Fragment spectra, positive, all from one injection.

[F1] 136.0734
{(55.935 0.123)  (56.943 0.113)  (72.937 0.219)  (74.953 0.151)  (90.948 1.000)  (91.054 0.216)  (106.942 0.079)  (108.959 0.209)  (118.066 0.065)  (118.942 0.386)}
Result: Reads as inorganic or metal-containing ion. (p = 0.80). tR 0.9 min.

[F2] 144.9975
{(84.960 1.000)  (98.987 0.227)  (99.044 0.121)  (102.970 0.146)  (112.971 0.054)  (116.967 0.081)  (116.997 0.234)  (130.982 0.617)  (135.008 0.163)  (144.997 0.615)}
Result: Reads as inorganic or metal-containing ion. (p = 0.80). tR 0.9 min.

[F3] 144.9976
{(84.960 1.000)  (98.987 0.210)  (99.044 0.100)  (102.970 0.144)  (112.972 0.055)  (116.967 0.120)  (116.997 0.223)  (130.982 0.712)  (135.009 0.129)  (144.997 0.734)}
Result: Reads as inorganic or metal-containing ion. (p = 0.80). tR 0.9 min.

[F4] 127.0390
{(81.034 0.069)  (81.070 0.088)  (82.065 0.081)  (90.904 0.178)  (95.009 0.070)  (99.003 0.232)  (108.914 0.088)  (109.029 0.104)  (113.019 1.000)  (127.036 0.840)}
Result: Precursor loses H2O to 109.029. No formula scored well. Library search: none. tR 0.9 min.

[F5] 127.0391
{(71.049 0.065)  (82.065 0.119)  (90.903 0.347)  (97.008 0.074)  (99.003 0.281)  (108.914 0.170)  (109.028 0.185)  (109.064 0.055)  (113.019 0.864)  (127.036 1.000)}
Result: Precursor loses H2O to 109.028. No formula scored well. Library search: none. tR 0.9 min.

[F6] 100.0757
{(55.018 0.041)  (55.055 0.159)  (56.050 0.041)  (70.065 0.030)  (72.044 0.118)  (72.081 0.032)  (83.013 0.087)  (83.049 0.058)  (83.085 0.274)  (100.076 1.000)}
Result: Ion formula C5H10NO+; adduct and structure open. (p = 1.00). tR 0.9 min.
Assigned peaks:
- m/z 100.076 C5H10NO+ precursor
- m/z 83.049 C5H7O+ loss of NH3
- m/z 72.081 C4H10N+ loss of CO
- m/z 72.044 C3H6NO+ loss of C2H4
- m/z 70.065 C4H8N+ loss of CH2O
- m/z 56.050 C3H6N+ loss of C2H4O
- m/z 55.055 C4H7+ loss of CH3NO
- m/z 55.018 C3H3O+ loss of C2H7N

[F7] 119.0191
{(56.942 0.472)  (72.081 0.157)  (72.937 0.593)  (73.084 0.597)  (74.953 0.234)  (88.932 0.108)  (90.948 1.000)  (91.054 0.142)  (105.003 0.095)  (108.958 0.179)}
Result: Reads as inorganic or metal-containing ion. (p = 0.80). tR 0.9 min.

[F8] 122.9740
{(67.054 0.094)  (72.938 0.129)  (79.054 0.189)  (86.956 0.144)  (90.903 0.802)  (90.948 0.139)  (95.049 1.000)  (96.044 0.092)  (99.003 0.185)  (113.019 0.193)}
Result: Precursor loses CH4O to 90.948. No formula scored well. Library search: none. tR 0.9 min.

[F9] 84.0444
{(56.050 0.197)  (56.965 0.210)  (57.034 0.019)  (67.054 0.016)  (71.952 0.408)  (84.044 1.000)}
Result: Ion formula C4H6NO+; adduct and structure open. This ion alone may not settle the call. tR 0.9 min.

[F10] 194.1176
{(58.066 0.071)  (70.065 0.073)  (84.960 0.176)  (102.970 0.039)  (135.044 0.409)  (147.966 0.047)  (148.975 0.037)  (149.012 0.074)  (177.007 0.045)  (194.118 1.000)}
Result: C11H16NO2+; most likely C11H15NO2 as [M+H]+. No structure assigned. A better scan would help confirm this. (p = 0.86). tR 0.9 min.
Assigned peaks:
- m/z 194.118 C11H16NO2+ precursor
- m/z 135.044 C8H7O2+ loss of C3H9N
- m/z 70.065 C4H8N+ loss of C7H8O2
- m/z 58.066 C3H8N+ loss of C8H8O2

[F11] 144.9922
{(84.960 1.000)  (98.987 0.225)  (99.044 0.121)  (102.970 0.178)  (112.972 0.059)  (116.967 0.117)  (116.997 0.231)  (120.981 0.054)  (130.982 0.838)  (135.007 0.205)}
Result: Reads as inorganic or metal-containing ion. (p = 0.80). tR 0.9 min.

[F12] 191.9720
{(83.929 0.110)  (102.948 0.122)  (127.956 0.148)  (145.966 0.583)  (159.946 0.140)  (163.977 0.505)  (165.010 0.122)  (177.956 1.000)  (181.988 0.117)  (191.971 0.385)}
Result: Reads as inorganic or metal-containing ion. (p = 0.80). tR 0.9 min.

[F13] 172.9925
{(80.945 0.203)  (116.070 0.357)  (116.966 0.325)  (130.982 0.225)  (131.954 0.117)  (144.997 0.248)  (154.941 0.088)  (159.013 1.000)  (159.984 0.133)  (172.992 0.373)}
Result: Reads as inorganic or metal-containing ion. (p = 0.80). tR 0.9 min.

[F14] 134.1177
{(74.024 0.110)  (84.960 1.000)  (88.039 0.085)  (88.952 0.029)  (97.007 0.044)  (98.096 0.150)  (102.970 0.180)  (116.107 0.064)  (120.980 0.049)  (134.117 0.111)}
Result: C6H16NO2+; most likely C6H15NO2 as [M+H]+. No structure assigned. Much of the strong signal is not assigned to this ion. tR 0.9 min.

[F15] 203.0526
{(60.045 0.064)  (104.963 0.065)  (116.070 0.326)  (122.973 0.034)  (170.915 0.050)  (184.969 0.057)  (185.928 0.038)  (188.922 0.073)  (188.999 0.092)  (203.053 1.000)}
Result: Ion formula C6H12NaO6+; adduct and structure open. A better scan would help confirm this. tR 0.9 min.

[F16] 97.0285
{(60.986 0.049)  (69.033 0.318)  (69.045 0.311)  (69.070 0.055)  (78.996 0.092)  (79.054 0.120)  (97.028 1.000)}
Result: [M+H]+ of C5H4O2; best candidate, uncertain: Furfural, O=Cc1ccco1. tR 0.9 min.

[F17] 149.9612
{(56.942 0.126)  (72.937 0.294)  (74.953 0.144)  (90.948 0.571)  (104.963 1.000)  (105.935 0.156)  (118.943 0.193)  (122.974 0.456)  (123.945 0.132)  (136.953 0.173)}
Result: Reads as inorganic or metal-containing ion. (p = 0.80). tR 0.9 min.

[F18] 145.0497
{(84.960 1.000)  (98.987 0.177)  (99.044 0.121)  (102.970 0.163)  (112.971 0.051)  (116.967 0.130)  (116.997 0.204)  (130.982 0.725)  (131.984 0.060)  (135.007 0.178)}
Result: Tentative composition C6H9O4+. Much of the strong signal is not assigned to this ion. tR 0.9 min.

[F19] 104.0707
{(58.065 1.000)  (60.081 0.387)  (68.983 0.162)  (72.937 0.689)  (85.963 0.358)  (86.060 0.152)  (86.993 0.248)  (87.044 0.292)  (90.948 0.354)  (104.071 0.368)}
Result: C4H10NO2+; most likely C4H9NO2 as [M+H]+. No structure assigned. tR 0.9 min.

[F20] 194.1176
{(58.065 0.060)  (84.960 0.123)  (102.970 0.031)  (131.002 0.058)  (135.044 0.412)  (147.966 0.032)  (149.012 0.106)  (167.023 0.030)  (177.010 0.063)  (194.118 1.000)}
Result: C11H16NO2+; most likely C11H15NO2 as [M+H]+. No structure assigned. A better scan would help confirm this. (p = 0.85). tR 0.9 min.
Possible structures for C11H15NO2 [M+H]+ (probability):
- 1,3-Benzodioxolylbutanamine, CCC(N)Cc1ccc2c(c1)OCO2 7%
- CNC(C)Cc1cccc(C(=O)O)c1 (in silico) 3%
- not listed 90%
Assigned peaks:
- m/z 194.118 C11H16NO2+ precursor
- m/z 135.044 C8H7O2+ loss of C3H9N
- m/z 58.065 C3H8N+ loss of C8H8O2

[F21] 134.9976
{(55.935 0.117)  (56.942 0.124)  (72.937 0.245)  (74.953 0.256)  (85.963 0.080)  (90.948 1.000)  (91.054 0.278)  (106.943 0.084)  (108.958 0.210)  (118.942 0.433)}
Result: Reads as inorganic or metal-containing ion. (p = 0.80). tR 0.9 min.

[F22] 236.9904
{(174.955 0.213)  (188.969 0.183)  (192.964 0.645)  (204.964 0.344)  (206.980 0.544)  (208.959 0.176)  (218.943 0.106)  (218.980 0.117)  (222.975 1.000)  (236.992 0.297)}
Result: Reads as inorganic or metal-containing ion. (p = 0.80). tR 0.9 min.

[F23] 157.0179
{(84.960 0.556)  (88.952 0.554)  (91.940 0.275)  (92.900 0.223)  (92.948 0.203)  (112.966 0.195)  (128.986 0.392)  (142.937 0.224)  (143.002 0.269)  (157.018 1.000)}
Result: Reads as inorganic or metal-containing ion. (p = 0.80). tR 0.9 min.

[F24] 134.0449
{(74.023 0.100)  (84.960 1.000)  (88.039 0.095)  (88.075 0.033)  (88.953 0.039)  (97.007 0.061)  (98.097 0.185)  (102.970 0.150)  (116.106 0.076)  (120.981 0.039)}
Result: Ion formula C4H8NO4+; adduct and structure open. Much of the strong signal is not assigned to this ion. tR 0.9 min.

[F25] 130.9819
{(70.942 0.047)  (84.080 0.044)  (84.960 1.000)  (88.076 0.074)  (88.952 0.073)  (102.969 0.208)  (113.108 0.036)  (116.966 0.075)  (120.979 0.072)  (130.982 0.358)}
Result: Reads as inorganic or metal-containing ion. (p = 0.80). tR 0.9 min.

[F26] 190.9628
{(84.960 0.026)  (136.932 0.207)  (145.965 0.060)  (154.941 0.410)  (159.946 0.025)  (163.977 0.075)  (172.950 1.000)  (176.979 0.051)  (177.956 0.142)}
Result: Reads as inorganic or metal-containing ion. (p = 0.80). tR 0.9 min.

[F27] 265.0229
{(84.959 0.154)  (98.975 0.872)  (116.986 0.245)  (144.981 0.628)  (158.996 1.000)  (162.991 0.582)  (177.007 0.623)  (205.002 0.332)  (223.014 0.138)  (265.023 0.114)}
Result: Probably not a sample metabolite as such: calcium adduct ion, CaC7H13O8+. (p = 0.92). tR 0.9 min.

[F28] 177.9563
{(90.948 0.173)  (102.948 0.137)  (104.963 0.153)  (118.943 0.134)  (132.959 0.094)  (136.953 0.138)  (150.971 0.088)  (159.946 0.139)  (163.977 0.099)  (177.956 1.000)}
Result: Reads as inorganic or metal-containing ion. (p = 0.80). tR 0.9 min.

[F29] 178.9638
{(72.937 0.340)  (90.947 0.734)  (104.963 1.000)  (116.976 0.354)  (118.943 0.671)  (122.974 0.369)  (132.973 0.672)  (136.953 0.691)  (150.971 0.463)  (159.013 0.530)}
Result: Reads as inorganic or metal-containing ion. (p = 0.80). tR 0.9 min.

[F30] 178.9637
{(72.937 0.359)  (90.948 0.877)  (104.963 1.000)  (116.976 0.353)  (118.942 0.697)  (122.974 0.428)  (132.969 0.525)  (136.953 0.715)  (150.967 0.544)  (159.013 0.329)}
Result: Reads as inorganic or metal-containing ion. (p = 0.80). tR 0.9 min.

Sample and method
Species: Mus musculus
Acquired on: Q Exactive HF
Study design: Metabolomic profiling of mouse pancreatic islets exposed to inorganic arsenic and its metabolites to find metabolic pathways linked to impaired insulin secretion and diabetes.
Material: pancreatic islets
Data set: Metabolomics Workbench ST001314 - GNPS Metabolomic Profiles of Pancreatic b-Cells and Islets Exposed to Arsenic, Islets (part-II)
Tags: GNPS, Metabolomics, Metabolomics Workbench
